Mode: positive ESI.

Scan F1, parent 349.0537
big peaks (over 30%): 145.029 [C9H5O2+]; 177.055 [C10H9O3+]; 199.037 [C10H8NaO3+] | mid-size peaks (10 to 30%): 173.006 [C4H6NaO6+]; 349.054 [C14H14NaO9+ (precursor)] | small peaks (up to 10%): 73.057; 96.864; 117.035 [C8H5O+]
Interpretation: [M+Na]+ of C14H14O9; best candidate, uncertain: Fertaric acid, COc1cc(C=CC(=O)OC(C(=O)O)C(O)C(=O)O)ccc1O. Likely class: Cinnamic acids and derivatives.
Structure candidates for C14H14O9 [M+Na]+, most likely first: 0.67 Fertaric acid, COc1cc(C=CC(=O)OC(C(=O)O)C(O)C(=O)O)ccc1O; 0.05 COc1cc(C=CC(=O)OC(=O)C(O)C(O)C(=O)O)ccc1O; 0.28 not listed

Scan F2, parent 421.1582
big peaks (over 30%): 206.043 [C8H9NNaO4+]; 421.160 [C18H26N2NaO8+ (precursor)] | mid-size peaks (10 to 30%): 234.074 [C10H13NNaO4+] | small peaks (up to 10%): 162.053 [C7H9NNaO2+]; 179.056 [C6H11O6+]; 188.069 [C9H11NNaO2+]; 192.064 [C8H11NNaO3+]; 205.072 [C8H13O6+]; 208.059 [C8H11NNaO4+]; 221.067 [C8H13O7+]; 222.075 [C9H13NNaO4+]; 341.111; 361.137 [C16H22N2NaO6+ loss of C2H4O2]; 403.149 [C18H24N2NaO7+ loss of H2O]
Interpretation: Ion formula probably C18H26N2NaO8+.

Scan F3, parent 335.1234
big peaks (over 30%): 245.094 [C13H13N2O3+ loss of C3H6O3]; 271.109 [C15H15N2O3+ loss of CH2O2 + H2O]; 287.103 [C15H15N2O4+ loss of CH4O2]; 299.103 [C16H15N2O4+ loss of 2 H2O]; 317.115 [C16H17N2O5+ loss of H2O]; 335.125 [C16H19N2O6+ (precursor)] | mid-size peaks (10 to 30%): 229.098 [C13H13N2O2+]; 243.113 [C14H15N2O2+ loss of C2H4O4]; 281.093 [C16H13N2O3+ loss of 3 H2O]; 305.117 | small peaks (up to 10%): 96.865; 163.061 [C6H11O5+]; 305.188
Interpretation: Likely formula C16H18N2O6 ([M+H]+, ion C16H19N2O6+).

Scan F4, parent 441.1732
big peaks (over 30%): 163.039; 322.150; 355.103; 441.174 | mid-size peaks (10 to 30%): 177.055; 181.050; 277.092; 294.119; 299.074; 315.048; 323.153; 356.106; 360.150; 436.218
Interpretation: The ion is C19H30NaO10+. A better scan would help confirm this.

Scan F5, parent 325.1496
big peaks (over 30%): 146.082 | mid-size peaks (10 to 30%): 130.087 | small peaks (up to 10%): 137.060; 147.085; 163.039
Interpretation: The ion is C13H25O9+. This ion alone may not settle the call. Much of the strong signal is not assigned to this ion.

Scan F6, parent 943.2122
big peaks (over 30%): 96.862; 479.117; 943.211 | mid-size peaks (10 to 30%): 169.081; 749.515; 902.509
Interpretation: [M+Na]+ of C41H44O24; a weak lead is O=C(C=Cc1ccc(O)c(O)c1)OC1C(OC2C(Oc3c(-c4ccc(O)c(O)c4)oc4cc(OC5OC(CO)C(O)C(O)C5O)cc(O)c4c3=O)OC(CO)C(O)C2O)OCC(O)C1O or something close to it.

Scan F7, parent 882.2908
big peaks (over 30%): 127.040 [C6H7O3+]; 433.135 [C18H25O12+] | small peaks (up to 10%): 96.864
Interpretation: Likely formula C18H24O12 ([2M+NH4]+, ion C36H52NO24+). This ion alone may not settle the call.

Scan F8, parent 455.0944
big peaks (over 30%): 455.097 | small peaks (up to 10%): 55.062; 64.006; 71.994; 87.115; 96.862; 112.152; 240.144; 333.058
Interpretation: Ion formula probably C21H20NaO10+.

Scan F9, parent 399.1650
big peaks (over 30%): 131.050 [C9H7O+]; 163.076 [C10H11O2+] | mid-size peaks (10 to 30%): 85.029 [C4H5O2+]; 103.055 [C8H7+]; 148.052 [C9H8O2+•]; 237.113 [C13H17O4+] | small peaks (up to 10%): 57.035 [C3H5O+]; 69.035 [C4H5O+]; 96.857; 96.864; 97.029 [C5H5O2+]; 127.040 [C6H7O3+]; 161.060 [C10H9O2+]
Interpretation: [M+H-H2O]+ of C19H28O10; a weak lead is COc1cc(C=CCO)ccc1OC(CO)COC1OC(CO)C(O)C(O)C1O or something close to it.
Structure candidates for C19H28O10 [M+H-H2O]+, most likely first: 0.14 COc1cc(C=CCO)ccc1OC(CO)COC1OC(CO)C(O)C(O)C1O; 0.04 COc1cc(C=CCOC(CO)COC2OC(CO)C(O)C(O)C2O)ccc1O; 0.82 not listed

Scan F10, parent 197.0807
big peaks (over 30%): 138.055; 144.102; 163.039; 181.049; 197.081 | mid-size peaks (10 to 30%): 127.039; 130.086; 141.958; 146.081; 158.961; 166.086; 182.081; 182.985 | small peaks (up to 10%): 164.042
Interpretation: The ion is C10H13O4+. A better scan would help confirm this. Much of the strong signal is not assigned to this ion.

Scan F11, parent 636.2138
big peaks (over 30%): 115.040 [C5H7O3+] | mid-size peaks (10 to 30%): 97.029 [C5H5O2+]; 133.050 [C5H9O4+]; 163.039 [C9H7O3+]; 259.082 [C11H15O7+]; 277.094 [C11H17O8+] | small peaks (up to 10%): 69.035 [C4H5O+]; 127.040 [C6H7O3+]
Interpretation: Ion formula probably C26H38NO17+.

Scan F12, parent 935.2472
big peaks (over 30%): 163.040 [C9H7O3+]; 287.056 [C15H11O6+] | mid-size peaks (10 to 30%): 325.093 [C15H17O8+]; 449.110 [C21H21O11+] | small peaks (up to 10%): 69.035 [C4H5O+]; 135.045 [C8H7O2+]; 145.029 [C9H5O2+]; 307.083 [C15H15O7+]
Interpretation: [M+H]+ of C42H46O24; a weak lead is O=C(C=Cc1ccc(O)c(O)c1)OC1C(OC2C(Oc3c(-c4ccc(O)cc4)oc4cc(OC5OC(CO)C(O)C(O)C5O)cc(O)c4c3=O)OC(CO)C(O)C2O)OC(CO)C(O)C1O or something close to it. Likely class: Flavonoids.
Structure candidates for C42H46O24 [M+H]+, most likely first: 0.36 O=C(C=Cc1ccc(O)c(O)c1)OC1C(OC2C(Oc3c(-c4ccc(O)cc4)oc4cc(OC5OC(CO)C(O)C(O)C5O)cc(O)c4c3=O)OC(CO)C(O)C2O)OC(CO)C(O)C1O; 0.06 O=C(C=Cc1ccc(O)c(O)c1)OC1C(O)C(CO)OC(OC2C(Oc3c(-c4ccc(O)cc4)oc4cc(OC5OC(CO)C(O)C(O)C5O)cc(O)c4c3=O)OC(CO)C(O)C2O)C1O; 0.06 O=C(C=Cc1ccc(O)c(O)c1)OCC1OC(OC2C(Oc3c(-c4ccc(O)cc4)oc4cc(OC5OC(CO)C(O)C(O)C5O)cc(O)c4c3=O)OC(CO)C(O)C2O)C(O)C(O)C1O; 0.06 O=C(C=Cc1ccc(O)c(O)c1)OCC1OC(Oc2c(-c3ccc(O)cc3)oc3cc(OC4OC(CO)C(O)C(O)C4O)cc(O)c3c2=O)C(OC2OC(CO)C(O)C(O)C2O)C(O)C1O; 0.46 not listed

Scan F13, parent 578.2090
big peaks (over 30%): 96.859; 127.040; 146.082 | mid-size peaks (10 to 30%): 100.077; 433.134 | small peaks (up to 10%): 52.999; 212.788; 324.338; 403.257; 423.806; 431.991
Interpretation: By mass alone: 146.082 C6H12NO3+, 127.040 C6H7O3+, 100.077 C5H10NO+.

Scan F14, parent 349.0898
big peaks (over 30%): 349.091 [C15H18NaO8+ (precursor)] | mid-size peaks (10 to 30%): 185.043 [C6H10NaO5+] | small peaks (up to 10%): 96.858; 96.865; 187.037 [C9H8NaO3+]
Interpretation: Likely formula C15H18O8 ([M+Na]+, ion C15H18NaO8+).
Structure candidates for C15H18O8 [M+Na]+, most likely first: 0.27 O=C(O)C=Cc1ccc(OC2OC(CO)C(O)C(O)C2O)cc1; 0.08 O=C(O)C=Cc1ccccc1OC1OC(CO)C(O)C(O)C1O; 0.06 O=C(C=C(O)c1ccccc1)OC1OC(CO)C(O)C(O)C1O; 0.05 O=C(C=Cc1ccccc1O)OC1OC(CO)C(O)C(O)C1O; 0.54 not listed

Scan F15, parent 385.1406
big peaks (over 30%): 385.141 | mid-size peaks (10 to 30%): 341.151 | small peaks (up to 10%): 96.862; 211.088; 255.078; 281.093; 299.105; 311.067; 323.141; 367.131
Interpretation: Losses from the precursor: H2O to 367.131, CO2 to 341.151. Candidate ion formulas, none certain: C20H21N2O6+ (score 0.66, explains 90%). Top candidate: [M+H]+ of C20H20N2O6. Assuming C20H21N2O6+: fragment formulas: 367.131 C20H19N2O5+, 341.151 C19H21N2O4+, 323.141 C19H19N2O3+, 311.067 C16H11N2O5+, 299.105 C16H15N2O4+, 281.093 C16H13N2O3+, 255.078 C14H11N2O3+, 211.088 C13H11N2O+.

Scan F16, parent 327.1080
big peaks (over 30%): 147.045 [C9H7O2+]; 165.055 [C9H9O3+] | small peaks (up to 10%): 96.859; 119.050 [C8H7O+]
Interpretation: [M+H]+ of C15H18O8; probably Coumaroyl Hexoside, O=C(C=Cc1ccc(O)cc1)OC1OC(CO)C(O)C(O)C1O or a near isomer. Likely class: Cinnamic acids and derivatives.
Structure candidates for C15H18O8 [M+H]+, most likely first: 0.32 Coumaroyl Hexoside, O=C(C=Cc1ccc(O)cc1)OC1OC(CO)C(O)C(O)C1O; 0.07 O=C(O)C=Cc1ccc(OC2OC(CO)C(O)C(O)C2O)cc1; 0.04 O=C(C=Cc1ccccc1O)OC1OC(CO)C(O)C(O)C1O; 0.03 O=C(C=Cc1ccc(O)cc1)OCC1OC(O)C(O)C(O)C1O; 0.03 O=c1ccc2c(o1)CC(OC1OC(CO)C(O)C(O)C1O)C=C2; 0.51 not listed

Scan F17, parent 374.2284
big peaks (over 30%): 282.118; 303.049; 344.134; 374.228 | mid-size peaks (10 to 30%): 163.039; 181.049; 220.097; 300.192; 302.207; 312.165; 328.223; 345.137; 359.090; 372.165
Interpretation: The ion is C17H32N3O6+. A better scan would help confirm this. Much of the strong signal is not assigned to this ion.

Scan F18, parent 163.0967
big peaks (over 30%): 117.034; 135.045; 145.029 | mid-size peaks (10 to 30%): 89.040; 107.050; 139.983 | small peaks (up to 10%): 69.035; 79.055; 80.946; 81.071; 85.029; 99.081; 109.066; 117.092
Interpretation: Likely formula C7H14O4 ([M+H]+, ion C7H15O4+). Much of the strong signal is not assigned to this ion.

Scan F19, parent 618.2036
big peaks (over 30%): 277.092 [C11H17O8+]; 299.074; 322.150 [C13H24NO8+]; 344.134 [C15H22NO8+] | mid-size peaks (10 to 30%): 163.039 [C9H7O3+]; 294.119 [C11H20NO8+]; 315.048; 323.153; 345.138; 355.103 [C16H19O9+] | small peaks (up to 10%): 165.055 [C9H9O3+]; 349.090; 372.166 [C17H26NO8+]; 618.204 [C26H36NO16+ (precursor)]
Interpretation: Ion formula probably C26H36NO16+. This ion alone may not settle the call.

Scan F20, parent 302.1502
big peaks (over 30%): 70.066 [C4H8N+]; 302.151 [C16H20N3O3+ (precursor)] | mid-size peaks (10 to 30%): 188.071 [C11H10NO2+] | small peaks (up to 10%): 96.863; 182.082 [C9H12NO3+]; 205.098 [C11H13N2O2+ loss of C5H7NO]
Interpretation: [M+H]+ of C16H19N3O3; probably prolyltryptophan, O=C(O)C(Cc1c[nH]c2ccccc12)NC(=O)C1CCCN1 or a near isomer. Likely class: Carboxylic acids and derivatives.
Structure candidates for C16H19N3O3 [M+H]+, most likely first: 0.74 prolyltryptophan, O=C(O)C(Cc1c[nH]c2ccccc12)NC(=O)C1CCCN1; 0.26 not listed

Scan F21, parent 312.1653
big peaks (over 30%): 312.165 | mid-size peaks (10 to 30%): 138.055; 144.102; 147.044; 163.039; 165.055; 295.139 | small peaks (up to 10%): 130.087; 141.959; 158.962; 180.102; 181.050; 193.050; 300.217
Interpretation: Losses from the precursor: NH3 to 295.139.

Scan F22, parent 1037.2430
big peaks (over 30%): 163.040 [C9H7O3+]; 325.094 [C15H17O8+] | mid-size peaks (10 to 30%): 303.051 [C15H11O7+] | small peaks (up to 10%): 127.040 [C6H7O3+]; 135.045 [C8H7O2+]; 145.029 [C9H5O2+]; 307.083 [C15H15O7+]; 465.105 [C21H21O12+]
Interpretation: Ion formula probably C45H49O28+.

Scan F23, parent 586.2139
big peaks (over 30%): 127.040 [C6H7O3+] | mid-size peaks (10 to 30%): 433.135 [C18H25O12+] | small peaks (up to 10%): 85.029 [C4H5O2+]
Interpretation: Ion formula probably C26H36NO14+.

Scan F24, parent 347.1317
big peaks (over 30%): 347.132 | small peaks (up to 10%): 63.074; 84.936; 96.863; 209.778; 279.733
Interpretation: The ion is C13H24NaO9+. This ion alone may not settle the call.

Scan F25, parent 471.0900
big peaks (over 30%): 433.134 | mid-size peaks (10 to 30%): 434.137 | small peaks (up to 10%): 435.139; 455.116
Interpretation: The ion is C18H24KO12+. This ion alone may not settle the call. Much of the strong signal is not assigned to this ion.

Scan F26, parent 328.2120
big peaks (over 30%): 144.102 [C7H14NO2+]; 166.087 [C9H12NO2+] | mid-size peaks (10 to 30%): 93.071 [C7H9+]; 96.862; 98.097 [C6H12N+]; 133.029 [C8H5O2+]; 138.092 [C8H12NO+]; 150.092 [C9H12NO+]; 179.035 [C9H7O4+]; 328.212 [C17H30NO5+ (precursor)] | small peaks (up to 10%): 85.029 [C4H5O2+]; 95.050 [C6H7O+]; 110.097 [C7H12N+]; 168.103 [C9H14NO2+]
Interpretation: Ion formula probably C17H30NO5+.

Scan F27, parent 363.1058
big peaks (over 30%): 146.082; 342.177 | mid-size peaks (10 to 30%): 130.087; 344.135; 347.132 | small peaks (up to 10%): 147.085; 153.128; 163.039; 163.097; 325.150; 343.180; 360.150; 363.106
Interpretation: The ion is C13H24KO9+. This ion alone may not settle the call. Much of the strong signal is not assigned to this ion.

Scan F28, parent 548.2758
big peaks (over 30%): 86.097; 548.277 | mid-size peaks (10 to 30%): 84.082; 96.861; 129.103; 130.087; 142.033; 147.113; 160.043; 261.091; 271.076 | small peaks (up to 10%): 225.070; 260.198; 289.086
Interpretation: By mass alone: 147.113 C6H15N2O2+, 86.097 C5H12N+, 84.082 C5H10N+. Often a marker: 86.097 (leucine or isoleucine immonium), 84.082 (lysine or pipecolate immonium); isomers are possible. Candidate ion formulas, none certain: C29H37F3N3O4+ (score 0.10, explains 88%).

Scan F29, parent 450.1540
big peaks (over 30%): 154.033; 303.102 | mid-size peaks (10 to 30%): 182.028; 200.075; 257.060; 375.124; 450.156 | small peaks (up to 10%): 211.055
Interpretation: Losses from the precursor: C2H5NO2 to 375.124. Candidate ion formulas, none certain: C17H28N3O9S+ (score 0.18, explains 97%).
